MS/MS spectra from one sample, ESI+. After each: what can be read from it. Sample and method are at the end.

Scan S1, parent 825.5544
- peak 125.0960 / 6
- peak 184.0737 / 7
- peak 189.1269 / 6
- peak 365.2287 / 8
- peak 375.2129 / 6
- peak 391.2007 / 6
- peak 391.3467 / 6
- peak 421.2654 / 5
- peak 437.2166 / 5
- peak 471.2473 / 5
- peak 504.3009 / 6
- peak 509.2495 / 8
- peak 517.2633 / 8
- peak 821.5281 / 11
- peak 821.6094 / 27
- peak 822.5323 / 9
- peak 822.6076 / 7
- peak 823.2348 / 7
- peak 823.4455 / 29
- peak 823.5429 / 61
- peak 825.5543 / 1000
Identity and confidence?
Tentative composition C40H82NaO15+. This ion alone may not settle the call. Retention 6.3 min.

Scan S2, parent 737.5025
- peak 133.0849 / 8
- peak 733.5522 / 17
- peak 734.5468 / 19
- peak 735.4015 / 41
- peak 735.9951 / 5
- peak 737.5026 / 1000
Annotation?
Tentative composition C36H74NaO13+. A better scan would help confirm this. Retention 6.3 min.

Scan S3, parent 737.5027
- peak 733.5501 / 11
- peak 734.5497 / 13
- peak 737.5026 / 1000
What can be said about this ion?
Tentative composition C36H74NaO13+. A better scan would help confirm this. Retention 6.4 min.

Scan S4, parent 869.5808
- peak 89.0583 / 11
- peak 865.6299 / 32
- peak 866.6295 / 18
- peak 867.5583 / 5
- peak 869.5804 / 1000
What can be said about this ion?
Tentative composition C42H86NaO16+. This ion alone may not settle the call. Retention 6.3 min.

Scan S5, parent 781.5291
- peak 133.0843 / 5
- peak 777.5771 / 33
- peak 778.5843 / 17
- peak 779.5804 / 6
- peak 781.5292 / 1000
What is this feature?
Tentative composition C38H78NaO14+. This ion alone may not settle the call. Retention 6.3 min.

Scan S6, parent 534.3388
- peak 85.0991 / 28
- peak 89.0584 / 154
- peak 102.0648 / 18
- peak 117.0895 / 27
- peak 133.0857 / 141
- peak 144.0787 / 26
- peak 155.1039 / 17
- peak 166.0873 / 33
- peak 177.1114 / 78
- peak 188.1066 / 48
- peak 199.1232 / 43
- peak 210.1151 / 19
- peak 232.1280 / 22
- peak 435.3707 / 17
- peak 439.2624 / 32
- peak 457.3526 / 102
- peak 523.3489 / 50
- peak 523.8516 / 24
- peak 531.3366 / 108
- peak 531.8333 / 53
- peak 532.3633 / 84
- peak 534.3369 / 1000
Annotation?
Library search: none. Formula: undetermined. Fragments with one fitting formula: 133.0857 C6H13O3+. Often a marker: 133.0857 (polyethylene glycol unit); isomers are possible. Retention 6.3 min.

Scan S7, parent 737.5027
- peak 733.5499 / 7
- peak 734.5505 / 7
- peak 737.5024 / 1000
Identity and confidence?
Tentative composition C36H74NaO13+. A better scan would help confirm this. Retention 6.4 min.

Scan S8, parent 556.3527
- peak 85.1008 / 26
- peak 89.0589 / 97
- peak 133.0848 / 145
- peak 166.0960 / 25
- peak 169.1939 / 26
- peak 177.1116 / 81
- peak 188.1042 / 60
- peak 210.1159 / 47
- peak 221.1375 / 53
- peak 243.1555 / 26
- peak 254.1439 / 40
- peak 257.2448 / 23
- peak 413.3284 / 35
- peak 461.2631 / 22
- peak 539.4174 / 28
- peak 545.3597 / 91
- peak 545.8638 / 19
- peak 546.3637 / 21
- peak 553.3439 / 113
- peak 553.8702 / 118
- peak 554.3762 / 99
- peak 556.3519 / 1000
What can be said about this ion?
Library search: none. Formula: undetermined. Fragments with one fitting formula: 89.0589 C4H9O2+, 85.1008 C6H13+. Often a marker: 89.0589 (polyethylene glycol unit); isomers are possible. Retention 6.3 min.

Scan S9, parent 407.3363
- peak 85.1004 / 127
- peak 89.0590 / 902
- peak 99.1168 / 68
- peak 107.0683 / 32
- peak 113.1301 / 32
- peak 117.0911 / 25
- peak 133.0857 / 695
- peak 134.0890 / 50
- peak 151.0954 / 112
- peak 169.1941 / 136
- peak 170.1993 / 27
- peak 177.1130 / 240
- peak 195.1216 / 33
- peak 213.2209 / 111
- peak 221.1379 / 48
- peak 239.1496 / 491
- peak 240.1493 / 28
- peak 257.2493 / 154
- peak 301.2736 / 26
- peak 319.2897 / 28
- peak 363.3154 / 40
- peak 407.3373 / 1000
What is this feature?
Likely Laureth-5, CCCCCCCCCCCCOCCOCCOCCOCCOCCO or a close isomer (C22H46O6, [M+H]+). Retention 6.5 min.
Assigned peaks: 407.3373 = precursor; 213.2209 = C14H29O+ (loss of C8H18O5); 169.1941 = C12H25+; 151.0954 = C6H15O4+; 99.1168 = C7H15+; 85.1004 = C6H13+
Chance of each structure for C22H46O6 [M+H]+: Laureth-5, CCCCCCCCCCCCOCCOCCOCCOCCOCCO: 0.71; CCCCCCCCC(C)CCOCCOCCOCCOCCOCCO: 0.04; CCCCCCC(C)CCCCOCCOCCOCCOCCOCCO: 0.03; not listed: 0.22

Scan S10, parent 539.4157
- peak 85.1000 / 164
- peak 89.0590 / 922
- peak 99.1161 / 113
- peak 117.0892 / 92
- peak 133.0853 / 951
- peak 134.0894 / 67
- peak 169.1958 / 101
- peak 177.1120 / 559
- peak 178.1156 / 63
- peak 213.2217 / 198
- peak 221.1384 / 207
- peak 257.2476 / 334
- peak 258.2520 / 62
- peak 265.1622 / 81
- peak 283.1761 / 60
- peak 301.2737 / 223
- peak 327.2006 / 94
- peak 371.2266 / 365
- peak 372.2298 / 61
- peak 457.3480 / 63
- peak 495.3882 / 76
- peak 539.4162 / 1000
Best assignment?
[M+H]+ of C28H58O9; a weak lead is Octaethylene glycol monododecyl ether, CCCCCCCCCCCCOCCOCCOCCOCCOCCOCCOCCOCCO or something close to it. Class: Organooxygen compounds. Retention 6.4 min.
Assigned peaks: 539.4162 = precursor; 495.3882 = C26H55O8+ (loss of C2H4O); 371.2266 = C16H35O9+ (loss of C12H24); 327.2006 = C14H31O8+; 301.2737 = C18H37O3+; 257.2476 = C16H33O2+; 221.1384 = C10H21O5+; 213.2217 = C14H29O+; 177.1120 = C8H17O4+; 133.0853 = C6H13O3+; 99.1161 = C7H15+; 89.0590 = C4H9O2+
Chance of each structure for C28H58O9 [M+H]+: Octaethylene glycol monododecyl ether, CCCCCCCCCCCCOCCOCCOCCOCCOCCOCCOCCOCCO: 0.51; not listed: 0.49

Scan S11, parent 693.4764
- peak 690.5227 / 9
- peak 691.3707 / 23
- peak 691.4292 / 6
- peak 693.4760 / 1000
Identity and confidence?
Ion formula C34H70NaO12+; adduct and structure open. This ion alone may not settle the call. Retention 6.3 min.

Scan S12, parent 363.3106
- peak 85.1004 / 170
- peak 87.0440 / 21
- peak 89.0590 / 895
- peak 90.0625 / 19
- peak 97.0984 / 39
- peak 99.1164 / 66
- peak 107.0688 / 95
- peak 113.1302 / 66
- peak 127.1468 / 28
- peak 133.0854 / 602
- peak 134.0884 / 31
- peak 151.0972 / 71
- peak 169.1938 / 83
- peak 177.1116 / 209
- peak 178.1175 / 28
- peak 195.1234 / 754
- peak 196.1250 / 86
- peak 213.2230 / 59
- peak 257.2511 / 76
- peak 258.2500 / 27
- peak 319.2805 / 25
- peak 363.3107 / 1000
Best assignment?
[M+H]+ of C20H42O5; a weak lead is 3,6,9,12-Tetraoxatetracosan-1-ol, CCCCCCCCCCCCOCCOCCOCCOCCO or something close to it. A better scan would help confirm this. Retention 6.5 min.
Assigned peaks: 363.3107 = precursor; 169.1938 = C12H25+ (loss of C8H18O5); 151.0972 = C6H15O4+; 99.1164 = C7H15+; 85.1004 = C6H13+
Chance of each structure for C20H42O5 [M+H]+: 3,6,9,12-Tetraoxatetracosan-1-ol, CCCCCCCCCCCCOCCOCCOCCOCCO: 0.34; 2-[2-[2-[2-(2-methylundecoxy)ethoxy]ethoxy]ethoxy]ethanol, CCCCCCCCCC(C)COCCOCCOCCOCCO: 0.03; not listed: 0.63

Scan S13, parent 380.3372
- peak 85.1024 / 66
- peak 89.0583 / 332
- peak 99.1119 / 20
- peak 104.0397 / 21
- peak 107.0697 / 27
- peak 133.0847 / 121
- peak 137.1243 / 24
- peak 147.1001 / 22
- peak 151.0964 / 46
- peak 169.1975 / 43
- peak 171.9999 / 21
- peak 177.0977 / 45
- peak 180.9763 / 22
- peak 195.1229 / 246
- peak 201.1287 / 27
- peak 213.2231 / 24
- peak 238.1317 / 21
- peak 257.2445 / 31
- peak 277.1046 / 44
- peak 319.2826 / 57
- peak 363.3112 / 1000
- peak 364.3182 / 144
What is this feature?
[M+NH4]+ of C20H42O5; a weak lead is 3,6,9,12-Tetraoxatetracosan-1-ol, CCCCCCCCCCCCOCCOCCOCCOCCO or something close to it. Class: Organooxygen compounds. A better scan would help confirm this. Retention 6.5 min.
Assigned peaks: 363.3112 = C20H43O5+ (loss of NH3); 319.2826 = C18H39O4+ (loss of C2H7NO); 195.1229 = C8H19O5+ (loss of C12H27N); 151.0964 = C6H15O4+
Chance of each structure for C20H42O5 [M+NH4]+: 3,6,9,12-Tetraoxatetracosan-1-ol, CCCCCCCCCCCCOCCOCCOCCOCCO: 0.58; 2-[2-[2-[2-(10-methylundecoxy)ethoxy]ethoxy]ethoxy]ethanol, CC(C)CCCCCCCCCOCCOCCOCCOCCO: 0.06; 2-[2-[2-[2-(3-methylundecoxy)ethoxy]ethoxy]ethoxy]ethanol, CCCCCCCCC(C)CCOCCOCCOCCOCCO: 0.03; 2-[2-[2-[2-(9-methylundecoxy)ethoxy]ethoxy]ethoxy]ethanol, CCC(C)CCCCCCCCOCCOCCOCCOCCO: 0.03; not listed: 0.30

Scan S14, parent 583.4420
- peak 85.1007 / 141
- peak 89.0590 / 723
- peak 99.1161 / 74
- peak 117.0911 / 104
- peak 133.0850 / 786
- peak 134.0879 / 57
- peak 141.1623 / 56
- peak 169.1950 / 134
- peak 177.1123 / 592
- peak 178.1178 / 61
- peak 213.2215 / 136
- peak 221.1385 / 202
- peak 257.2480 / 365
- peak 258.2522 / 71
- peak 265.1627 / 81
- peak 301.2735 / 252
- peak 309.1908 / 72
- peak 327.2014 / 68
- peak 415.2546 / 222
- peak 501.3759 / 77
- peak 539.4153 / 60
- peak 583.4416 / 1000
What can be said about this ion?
[M+H]+ of C30H62O10; a weak lead is Polidocanol, CCCCCCCCCCCCOCCOCCOCCOCCOCCOCCOCCOCCOCCO or something close to it. Class: Organooxygen compounds. Retention 6.4 min.
Assigned peaks: 583.4416 = precursor; 539.4153 = C28H59O9+ (loss of C2H4O); 501.3759 = C28H53O7+ (loss of C2H10O3); 415.2546 = C18H39O10+ (loss of C12H24); 327.2014 = C14H31O8+; 309.1908 = C14H29O7+; 301.2735 = C18H37O3+; 257.2480 = C16H33O2+; 221.1385 = C10H21O5+; 213.2215 = C14H29O+; 177.1123 = C8H17O4+; 169.1950 = C12H25+; 133.0850 = C6H13O3+; 117.0911 = C6H13O2+; 99.1161 = C7H15+; 89.0590 = C4H9O2+; 85.1007 = C6H13+
Chance of each structure for C30H62O10 [M+H]+: Polidocanol, CCCCCCCCCCCCOCCOCCOCCOCCOCCOCCOCCOCCOCCO: 0.58; not listed: 0.42

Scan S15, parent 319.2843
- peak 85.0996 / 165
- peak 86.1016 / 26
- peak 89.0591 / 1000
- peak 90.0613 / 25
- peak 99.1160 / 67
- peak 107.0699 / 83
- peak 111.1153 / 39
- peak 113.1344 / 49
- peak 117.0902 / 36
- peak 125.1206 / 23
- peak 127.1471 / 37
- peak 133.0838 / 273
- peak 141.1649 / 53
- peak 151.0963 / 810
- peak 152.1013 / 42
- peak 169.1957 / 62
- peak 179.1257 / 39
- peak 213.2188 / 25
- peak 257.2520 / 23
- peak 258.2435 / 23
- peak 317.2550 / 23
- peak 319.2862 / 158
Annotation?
Ion C18H39O4+, likely [M+H]+ of C18H38O4; structure open. A better scan would help confirm this. Retention 6.5 min.
Assigned peaks: 319.2862 = precursor; 169.1957 = C12H25+ (loss of C6H14O4); 151.0963 = C6H15O4+ (loss of C12H24); 107.0699 = C4H11O3+; 99.1160 = C7H15+
